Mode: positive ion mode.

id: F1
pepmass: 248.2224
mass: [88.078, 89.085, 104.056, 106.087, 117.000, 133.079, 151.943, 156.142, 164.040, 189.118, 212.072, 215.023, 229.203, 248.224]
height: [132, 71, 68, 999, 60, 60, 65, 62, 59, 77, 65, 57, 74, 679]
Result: Ion formula probably C13H30NO3+. Estimated probability 0.55. tR 3.7 min.
Peaks: 106.087: C4H12NO2+; 248.224: C13H30NO3+ precursor

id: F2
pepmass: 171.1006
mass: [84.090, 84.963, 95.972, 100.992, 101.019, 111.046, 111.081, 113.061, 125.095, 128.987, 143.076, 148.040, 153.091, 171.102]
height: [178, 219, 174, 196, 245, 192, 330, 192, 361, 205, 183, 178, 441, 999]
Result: Ion formula probably C9H15O3+. A better scan would help confirm this. tR 3.7 min.

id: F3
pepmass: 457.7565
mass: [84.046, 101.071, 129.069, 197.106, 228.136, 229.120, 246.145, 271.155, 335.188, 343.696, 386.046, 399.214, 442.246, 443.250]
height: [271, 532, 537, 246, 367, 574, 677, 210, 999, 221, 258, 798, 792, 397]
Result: By mass alone: 101.071 C4H9N2O+. tR 3.8 min.

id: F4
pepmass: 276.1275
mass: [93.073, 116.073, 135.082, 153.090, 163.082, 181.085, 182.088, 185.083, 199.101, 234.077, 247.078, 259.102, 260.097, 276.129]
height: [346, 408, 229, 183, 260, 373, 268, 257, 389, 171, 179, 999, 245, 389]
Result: Neutral losses: NH3 to 259.102. tR 3.8 min.

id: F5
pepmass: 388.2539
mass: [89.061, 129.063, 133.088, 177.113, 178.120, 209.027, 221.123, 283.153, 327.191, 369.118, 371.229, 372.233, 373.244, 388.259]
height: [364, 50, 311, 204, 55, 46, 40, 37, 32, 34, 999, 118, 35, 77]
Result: [M+NH4]+ of C16H34O9, probably Octaethylene glycol, OCCOCCOCCOCCOCCOCCOCCOCCO. A better scan would help confirm this. Estimated probability 0.79. tR 3.8 min.
Ranked candidates for C16H34O9 [M+NH4]+: Octaethylene glycol, OCCOCCOCCOCCOCCOCCOCCOCCO, p=0.79; none of these, p=0.21
Peaks: 177.113: C8H17O4+ (*CCOCCOCCOCCO); 371.229: C16H35O9+ (loss of NH3); 388.259: C16H38NO9+ precursor

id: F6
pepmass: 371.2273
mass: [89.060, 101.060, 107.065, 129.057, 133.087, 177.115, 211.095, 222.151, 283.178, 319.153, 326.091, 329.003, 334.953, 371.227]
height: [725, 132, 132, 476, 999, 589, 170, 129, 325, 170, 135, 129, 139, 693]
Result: By mass alone: 133.087 C6H13O3+, 89.060 C4H9O2+. Often a marker: 133.087 (polyethylene glycol unit), 89.060 (polyethylene glycol unit); isomers are possible. tR 3.8 min.

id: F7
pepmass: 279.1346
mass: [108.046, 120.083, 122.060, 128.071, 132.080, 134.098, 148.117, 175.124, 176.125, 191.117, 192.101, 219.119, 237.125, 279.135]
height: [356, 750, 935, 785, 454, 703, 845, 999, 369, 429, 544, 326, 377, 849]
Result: Ion formula probably C14H19N2O4+. tR 3.8 min.

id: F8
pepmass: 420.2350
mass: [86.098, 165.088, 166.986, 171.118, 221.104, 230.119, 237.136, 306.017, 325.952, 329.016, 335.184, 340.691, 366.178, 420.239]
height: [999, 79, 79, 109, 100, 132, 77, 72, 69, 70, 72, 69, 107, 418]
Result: By mass alone: 171.118 C13H15+, 86.098 C5H12N+. Often a marker: 86.098 (leucine or isoleucine immonium); isomers are possible. tR 3.9 min.

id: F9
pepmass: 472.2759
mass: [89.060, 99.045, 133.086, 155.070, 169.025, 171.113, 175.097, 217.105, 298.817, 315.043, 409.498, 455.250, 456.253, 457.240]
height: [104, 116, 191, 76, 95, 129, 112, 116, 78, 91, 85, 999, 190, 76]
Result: By mass alone: 169.025 C6H5N2O4+, 99.045 C5H7O2+, 89.060 C4H9O2+. tR 3.9 min.

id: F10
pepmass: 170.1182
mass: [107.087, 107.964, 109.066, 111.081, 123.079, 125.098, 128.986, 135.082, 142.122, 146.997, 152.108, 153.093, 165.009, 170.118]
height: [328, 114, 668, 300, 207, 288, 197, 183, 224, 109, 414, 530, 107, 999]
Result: Ion formula C9H16NO2+; adduct and structure open. tR 3.9 min.

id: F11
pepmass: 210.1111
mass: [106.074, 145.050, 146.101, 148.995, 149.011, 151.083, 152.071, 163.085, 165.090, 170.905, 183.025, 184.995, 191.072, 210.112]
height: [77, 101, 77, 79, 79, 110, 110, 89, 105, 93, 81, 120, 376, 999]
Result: Neutral losses: CH3NO to 165.090. tR 3.9 min.

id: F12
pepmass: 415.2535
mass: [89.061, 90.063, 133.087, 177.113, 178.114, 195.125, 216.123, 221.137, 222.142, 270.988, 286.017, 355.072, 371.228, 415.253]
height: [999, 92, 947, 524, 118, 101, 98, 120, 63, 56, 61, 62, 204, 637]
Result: By mass alone: 133.087 C6H13O3+. Often a marker: 133.087 (polyethylene glycol unit); isomers are possible. tR 3.9 min.

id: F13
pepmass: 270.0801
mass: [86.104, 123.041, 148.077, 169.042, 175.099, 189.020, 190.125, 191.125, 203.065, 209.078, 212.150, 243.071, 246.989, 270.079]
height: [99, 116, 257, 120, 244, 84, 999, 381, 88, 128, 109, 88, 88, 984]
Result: Neutral losses: SO3 to 190.125. tR 3.9 min.

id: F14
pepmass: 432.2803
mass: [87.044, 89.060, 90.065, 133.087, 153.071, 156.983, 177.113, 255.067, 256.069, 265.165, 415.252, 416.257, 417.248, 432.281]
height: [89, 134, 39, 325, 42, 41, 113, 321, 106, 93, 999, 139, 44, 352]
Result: Ion formula probably C18H42NO10+. Another ion of the same compound would help confirm this. tR 3.9 min.

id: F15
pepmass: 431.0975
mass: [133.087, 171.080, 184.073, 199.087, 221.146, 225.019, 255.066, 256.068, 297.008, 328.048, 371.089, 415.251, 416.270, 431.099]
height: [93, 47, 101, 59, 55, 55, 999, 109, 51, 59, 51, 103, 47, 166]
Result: Ion formula probably C21H19O10+. Estimated probability 0.55. tR 4.0 min.
Peaks: 184.073: C9H12O4+•; 255.066: C15H11O4+; 431.099: C21H19O10+ precursor

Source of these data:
Organism: Mus musculus
Mass spectrometer: maXis 4G
Preparation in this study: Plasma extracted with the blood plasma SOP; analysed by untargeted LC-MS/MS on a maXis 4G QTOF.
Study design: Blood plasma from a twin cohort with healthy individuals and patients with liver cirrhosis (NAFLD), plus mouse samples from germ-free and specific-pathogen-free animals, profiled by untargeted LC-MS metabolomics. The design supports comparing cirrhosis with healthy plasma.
Group: germ-free mouse
Data set: Nobel twin study blood plasma
Accession: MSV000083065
